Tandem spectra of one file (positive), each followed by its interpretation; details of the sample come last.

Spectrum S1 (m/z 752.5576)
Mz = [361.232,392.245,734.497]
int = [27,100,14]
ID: Tentative composition C43H79NO7P+. This scan alone may not settle the call. Retention time: 1306 s.

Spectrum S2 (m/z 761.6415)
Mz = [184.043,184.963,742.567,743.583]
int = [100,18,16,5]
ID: A weak lead: SM 38:1;O2, C43H87N2O6P, [M+H]+. What was isolated is the M+2 isotope of that ion. (p = 0.55). Retention time: 1309 s.

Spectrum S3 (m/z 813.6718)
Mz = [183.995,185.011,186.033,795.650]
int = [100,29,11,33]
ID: Tentative composition C47H92N2O6P+. What was isolated is the M+2 isotope of that ion. (p = 0.52). Retention time: 1324 s.

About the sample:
Species: Homo sapiens
Study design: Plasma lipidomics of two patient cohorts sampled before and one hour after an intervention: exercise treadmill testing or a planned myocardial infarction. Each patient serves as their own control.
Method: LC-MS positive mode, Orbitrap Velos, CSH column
Extract: modified Folch chloroform/methanol
Material: plasma
Title: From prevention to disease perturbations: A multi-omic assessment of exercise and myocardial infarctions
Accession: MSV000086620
